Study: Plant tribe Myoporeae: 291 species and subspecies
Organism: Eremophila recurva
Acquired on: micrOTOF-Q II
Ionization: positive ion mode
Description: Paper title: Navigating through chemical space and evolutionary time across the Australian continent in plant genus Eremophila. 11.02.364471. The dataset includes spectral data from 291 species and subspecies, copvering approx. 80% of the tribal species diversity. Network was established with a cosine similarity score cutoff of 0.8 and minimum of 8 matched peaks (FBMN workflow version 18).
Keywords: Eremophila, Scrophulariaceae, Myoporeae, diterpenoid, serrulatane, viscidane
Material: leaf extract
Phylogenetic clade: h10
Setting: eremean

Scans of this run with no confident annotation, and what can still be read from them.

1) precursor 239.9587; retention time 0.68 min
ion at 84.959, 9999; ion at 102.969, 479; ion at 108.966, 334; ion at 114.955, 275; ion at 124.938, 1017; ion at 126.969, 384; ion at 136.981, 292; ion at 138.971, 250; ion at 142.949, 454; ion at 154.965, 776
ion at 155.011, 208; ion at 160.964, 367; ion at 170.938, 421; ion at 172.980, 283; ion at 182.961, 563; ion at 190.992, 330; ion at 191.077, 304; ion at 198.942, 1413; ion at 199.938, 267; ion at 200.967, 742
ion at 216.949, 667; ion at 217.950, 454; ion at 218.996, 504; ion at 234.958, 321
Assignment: Reads as inorganic or metal-containing ion. (p = 0.80)

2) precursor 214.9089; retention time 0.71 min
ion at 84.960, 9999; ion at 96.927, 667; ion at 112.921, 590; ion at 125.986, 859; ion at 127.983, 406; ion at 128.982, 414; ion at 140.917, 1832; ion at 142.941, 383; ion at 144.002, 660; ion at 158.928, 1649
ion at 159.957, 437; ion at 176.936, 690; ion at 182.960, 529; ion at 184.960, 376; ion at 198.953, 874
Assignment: Reads as inorganic or metal-containing ion. (p = 0.80)

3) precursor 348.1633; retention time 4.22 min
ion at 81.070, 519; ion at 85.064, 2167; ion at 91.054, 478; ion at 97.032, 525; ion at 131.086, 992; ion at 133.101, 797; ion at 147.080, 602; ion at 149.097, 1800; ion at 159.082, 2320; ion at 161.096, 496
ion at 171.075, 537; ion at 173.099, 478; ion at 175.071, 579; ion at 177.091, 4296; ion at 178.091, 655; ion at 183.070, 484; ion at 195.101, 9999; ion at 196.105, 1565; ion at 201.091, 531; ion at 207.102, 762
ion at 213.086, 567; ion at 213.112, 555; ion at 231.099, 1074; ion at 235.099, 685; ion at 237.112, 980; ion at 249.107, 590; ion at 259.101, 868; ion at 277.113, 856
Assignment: Likely formula C15H22O8 ([M+NH4]+, ion C15H26NO8+). (p = 0.89).
Annotated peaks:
  237.112 C13H17O4+
  235.099 C13H15O4+
  231.099 C14H15O3+
  213.112 C11H17O4+
  207.102 C12H15O3+
  201.091 C13H13O2+
  195.101 C11H15O3+
  177.091 C11H13O2+
  161.096 C11H13O+
  149.097 C10H13O+
  147.080 C10H11O+
  133.101 C10H13+
  131.086 C10H11+
  91.054 C7H7+
  85.064 C5H9O+
  81.070 C6H9+

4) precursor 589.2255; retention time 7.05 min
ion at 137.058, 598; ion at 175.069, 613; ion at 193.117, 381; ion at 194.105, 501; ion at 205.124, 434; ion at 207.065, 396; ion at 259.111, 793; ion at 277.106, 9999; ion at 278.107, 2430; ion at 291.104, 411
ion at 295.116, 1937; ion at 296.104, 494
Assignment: Ion formula probably C30H37O12+. (p = 0.52).
Annotated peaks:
  295.116 C15H19O6+
  277.106 C15H17O5+
  259.111 C19H15O+
  205.124 C13H17O2+

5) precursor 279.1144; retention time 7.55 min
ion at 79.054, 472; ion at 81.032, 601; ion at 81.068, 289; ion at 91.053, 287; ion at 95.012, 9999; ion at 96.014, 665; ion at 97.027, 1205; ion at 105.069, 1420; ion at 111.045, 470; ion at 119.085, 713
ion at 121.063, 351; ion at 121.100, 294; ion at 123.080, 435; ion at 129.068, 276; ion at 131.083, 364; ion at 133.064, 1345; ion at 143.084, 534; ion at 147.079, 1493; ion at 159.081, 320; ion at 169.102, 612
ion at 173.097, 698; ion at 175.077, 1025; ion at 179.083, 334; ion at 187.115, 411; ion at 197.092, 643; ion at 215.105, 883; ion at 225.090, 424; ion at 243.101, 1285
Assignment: Probably not a sample metabolite as such: calcium adduct ion, CaC13H21NO3+. (p = 0.53)

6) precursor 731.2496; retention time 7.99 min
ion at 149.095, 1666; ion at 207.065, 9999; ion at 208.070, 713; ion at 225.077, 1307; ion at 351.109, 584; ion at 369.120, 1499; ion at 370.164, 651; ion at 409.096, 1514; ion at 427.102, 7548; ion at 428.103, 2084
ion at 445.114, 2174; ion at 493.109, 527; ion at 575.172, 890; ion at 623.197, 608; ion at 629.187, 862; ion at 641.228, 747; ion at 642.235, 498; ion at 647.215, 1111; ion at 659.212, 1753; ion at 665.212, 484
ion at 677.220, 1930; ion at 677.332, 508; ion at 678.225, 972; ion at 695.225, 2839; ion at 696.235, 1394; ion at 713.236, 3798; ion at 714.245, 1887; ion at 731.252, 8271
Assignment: Ion formula probably C36H43O16+. (p = 0.53).
Annotated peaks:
  731.252 precursor
  713.236 C36H41O15+ (H2O lost)
  695.225 C36H39O14+ (2 H2O lost)
  677.220 C36H37O13+ (3 H2O lost)
  665.212 C31H37O16+ (C5H6 lost)
  659.212 C36H35O12+ (H8O4 lost)
  647.215 C35H35O12+ (CH8O4 lost)
  641.228 C33H37O13+ (C3H6O3 lost)
  629.187 C31H33O14+
  623.197 C29H35O15+
  575.172 C28H31O13+
  493.109 C26H21O10+
  427.102 C22H19O9+
  369.120 C17H21O9+
  225.077 C11H13O5+
  207.065 C11H11O4+
  149.095 C10H13O+

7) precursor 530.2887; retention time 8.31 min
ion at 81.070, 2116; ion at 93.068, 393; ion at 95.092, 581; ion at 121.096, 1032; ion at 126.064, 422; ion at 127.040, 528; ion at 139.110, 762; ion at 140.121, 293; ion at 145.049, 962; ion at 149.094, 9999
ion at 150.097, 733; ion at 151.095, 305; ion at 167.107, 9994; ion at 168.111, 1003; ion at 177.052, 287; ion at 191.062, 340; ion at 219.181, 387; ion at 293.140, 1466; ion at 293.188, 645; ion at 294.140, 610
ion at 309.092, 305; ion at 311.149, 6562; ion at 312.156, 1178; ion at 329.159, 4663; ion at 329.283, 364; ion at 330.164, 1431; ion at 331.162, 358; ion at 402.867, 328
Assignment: Likely formula C26H40O10 ([M+NH4]+, ion C26H44NO10+). A better scan would help confirm this. (p = 0.70).
Annotated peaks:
  329.159 C16H25O7+
  311.149 C16H23O6+
  293.140 C16H21O5+
  167.107 C10H15O2+
  149.094 C10H13O+
  145.049 C6H9O4+
  139.110 C9H15O+
  127.040 C6H7O3+
  81.070 C6H9+
Candidates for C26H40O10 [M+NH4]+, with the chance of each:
  Cuniloside, CC(C)(O)C1CC=C(C(=O)OCC2OC(OC(=O)C3=CCC(C(C)(C)O)CC3)C(O)C(O)C2O)CC1, p=21%
  C=CC(C)(O)CCC=C(C)C(=O)OC1OC(COC(=O)C2=CCC(C(C)(C)O)CC2)C(O)C(O)C1O, p=3%
  not listed, p=76%

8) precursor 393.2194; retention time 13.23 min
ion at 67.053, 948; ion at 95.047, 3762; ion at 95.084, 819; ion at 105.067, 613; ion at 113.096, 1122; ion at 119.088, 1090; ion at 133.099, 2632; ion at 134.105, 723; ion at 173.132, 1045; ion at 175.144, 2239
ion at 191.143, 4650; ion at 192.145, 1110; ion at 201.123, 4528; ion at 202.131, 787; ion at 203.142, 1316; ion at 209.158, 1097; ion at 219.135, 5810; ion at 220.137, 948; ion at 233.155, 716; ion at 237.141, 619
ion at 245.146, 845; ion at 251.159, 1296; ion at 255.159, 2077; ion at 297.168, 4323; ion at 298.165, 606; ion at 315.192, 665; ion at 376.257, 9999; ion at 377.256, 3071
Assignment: Ion formula probably C24H29N2O3+. The call may need more than this one scan. Some main peaks are unassigned, so the spectrum may be mixed.

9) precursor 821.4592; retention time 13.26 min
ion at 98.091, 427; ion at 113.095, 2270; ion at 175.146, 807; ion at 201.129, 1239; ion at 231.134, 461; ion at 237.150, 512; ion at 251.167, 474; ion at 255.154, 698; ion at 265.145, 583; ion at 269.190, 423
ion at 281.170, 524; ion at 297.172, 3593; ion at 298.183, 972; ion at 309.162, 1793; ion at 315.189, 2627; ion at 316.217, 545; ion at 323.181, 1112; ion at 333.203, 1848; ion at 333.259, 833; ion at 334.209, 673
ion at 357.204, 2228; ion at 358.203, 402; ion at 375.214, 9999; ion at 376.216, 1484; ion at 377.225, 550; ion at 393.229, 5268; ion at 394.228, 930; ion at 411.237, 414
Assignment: Ion formula probably C44H69O14+. (p = 0.84).
Annotated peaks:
  411.237 C22H35O7+
  393.229 C22H33O6+
  377.225 C29H29+
  357.204 C22H29O4+
  333.259 C25H33+
  333.203 C20H29O4+
  309.162 C24H21+
  297.172 C16H25O5+
  269.190 C19H25O+
  265.145 C15H21O4+
  251.167 C15H23O3+
  237.150 C14H21O3+
  201.129 C14H17O+
  113.095 C7H13O+
Candidates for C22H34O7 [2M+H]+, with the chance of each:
  Forskolin, C=CC1(C)CC(=O)C2(O)C(C)(O1)C(OC(C)=O)C(O)C1C(C)(C)CCC(O)C12C, p=30%
  Isoforskolin, C=CC1(C)CC(=O)C2(O)C(C)(O1)C(O)C(OC(C)=O)C1C(C)(C)CCC(O)C12C, p=11%
  C=CC1(C)CC(=O)C2(O1)C(C)(O)C(OC(C)=O)C(O)C1C(C)(C)CCC(O)C12C, p=3%
  not listed, p=56%

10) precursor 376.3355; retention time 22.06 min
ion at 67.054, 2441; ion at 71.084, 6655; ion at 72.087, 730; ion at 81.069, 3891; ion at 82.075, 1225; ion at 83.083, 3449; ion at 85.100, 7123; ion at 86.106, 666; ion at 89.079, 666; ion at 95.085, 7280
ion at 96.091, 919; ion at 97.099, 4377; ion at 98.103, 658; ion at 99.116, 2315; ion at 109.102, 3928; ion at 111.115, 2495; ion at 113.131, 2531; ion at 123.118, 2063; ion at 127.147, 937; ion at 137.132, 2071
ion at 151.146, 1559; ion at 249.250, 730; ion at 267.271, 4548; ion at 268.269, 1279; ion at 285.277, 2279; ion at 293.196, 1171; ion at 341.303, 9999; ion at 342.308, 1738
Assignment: Tentatively the lipid MG 18:0 (C21H42O4, [M+NH4]+). (p = 0.50).
Annotated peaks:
  341.303 C21H41O3+ (H2O + NH3 lost)
  285.277 C18H37O2+ (C3H9NO2 lost)
  267.271 C18H35O+
  137.132 C10H17+
  127.147 C9H19+
  123.118 C9H15+
  113.131 C8H17+
  109.102 C8H13+
  99.116 C7H15+
  97.099 C7H13+
  95.085 C7H11+
  85.100 C6H13+
  81.069 C6H9+
  71.084 C5H11+
  67.054 C5H7+

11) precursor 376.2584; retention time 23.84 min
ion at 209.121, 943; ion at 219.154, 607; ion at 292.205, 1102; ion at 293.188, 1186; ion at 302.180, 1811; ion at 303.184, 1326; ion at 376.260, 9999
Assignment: Ion formula probably C21H34N3O3+. A better scan would help confirm this.

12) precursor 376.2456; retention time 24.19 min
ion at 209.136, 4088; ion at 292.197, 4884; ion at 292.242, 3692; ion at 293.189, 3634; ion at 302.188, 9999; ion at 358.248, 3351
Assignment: Ion formula probably C22H34NO4+. A better scan would help confirm this. (p = 0.70).
Annotated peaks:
  293.189 C21H25O+ (CH9NO3 lost)
Candidates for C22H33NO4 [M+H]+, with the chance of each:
  Neotuberostemonine, CCC1C2CCCCN3C(C4CC(C)C(=O)O4)CC(C4C(C)C(=O)OC14)C23, p=13%
  not listed, p=87%

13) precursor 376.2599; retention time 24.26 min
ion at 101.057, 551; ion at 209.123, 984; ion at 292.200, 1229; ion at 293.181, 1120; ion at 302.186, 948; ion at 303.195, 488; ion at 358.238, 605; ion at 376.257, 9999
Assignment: [M+H]+ of C21H33N3O3; best candidate, uncertain: CC(C)(C)C(=O)Nc1cc(NC(=O)C(C)(C)C)cc(NC(=O)C(C)(C)C)c1. A better scan would help confirm this. (p = 0.69).
Annotated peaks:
  376.257 precursor
  303.195 C19H27O3+ (C2H7N3 lost)
  302.186 C17H24N3O2+ (C4H10O lost)
  292.200 C16H26N3O2+ (C5H8O lost)
Candidates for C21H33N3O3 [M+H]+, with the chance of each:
  CC(C)(C)C(=O)Nc1cc(NC(=O)C(C)(C)C)cc(NC(=O)C(C)(C)C)c1, p=69%
  not listed, p=31%

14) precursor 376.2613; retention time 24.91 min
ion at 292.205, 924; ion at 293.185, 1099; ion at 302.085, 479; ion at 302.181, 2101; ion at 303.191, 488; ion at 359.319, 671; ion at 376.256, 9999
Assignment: Ion formula probably C21H34N3O3+. A better scan would help confirm this.

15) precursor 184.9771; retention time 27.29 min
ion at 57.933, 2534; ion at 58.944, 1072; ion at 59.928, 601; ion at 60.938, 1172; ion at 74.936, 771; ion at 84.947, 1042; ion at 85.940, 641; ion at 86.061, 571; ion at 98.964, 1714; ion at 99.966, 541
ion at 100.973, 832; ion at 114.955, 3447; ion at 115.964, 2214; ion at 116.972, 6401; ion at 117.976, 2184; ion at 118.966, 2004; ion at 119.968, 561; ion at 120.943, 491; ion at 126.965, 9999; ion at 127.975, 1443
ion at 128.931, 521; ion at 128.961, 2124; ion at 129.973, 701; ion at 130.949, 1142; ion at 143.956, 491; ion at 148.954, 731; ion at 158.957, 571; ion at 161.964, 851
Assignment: Reads as inorganic or metal-containing ion. (p = 0.80)

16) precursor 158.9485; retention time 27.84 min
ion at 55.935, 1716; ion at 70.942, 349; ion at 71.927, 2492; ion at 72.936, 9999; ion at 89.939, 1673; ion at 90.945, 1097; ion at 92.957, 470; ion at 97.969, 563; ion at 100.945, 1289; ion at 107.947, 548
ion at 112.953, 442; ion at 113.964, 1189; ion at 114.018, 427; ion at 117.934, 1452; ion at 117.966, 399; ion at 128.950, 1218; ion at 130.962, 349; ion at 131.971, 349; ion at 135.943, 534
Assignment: Reads as inorganic or metal-containing ion. (p = 0.80)

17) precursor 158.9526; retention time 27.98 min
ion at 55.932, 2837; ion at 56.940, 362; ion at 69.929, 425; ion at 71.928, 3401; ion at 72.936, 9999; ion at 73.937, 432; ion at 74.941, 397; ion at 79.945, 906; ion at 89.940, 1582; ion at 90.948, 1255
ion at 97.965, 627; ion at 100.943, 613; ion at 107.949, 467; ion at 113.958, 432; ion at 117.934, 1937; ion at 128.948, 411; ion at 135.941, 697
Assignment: Reads as inorganic or metal-containing ion. (p = 0.80)
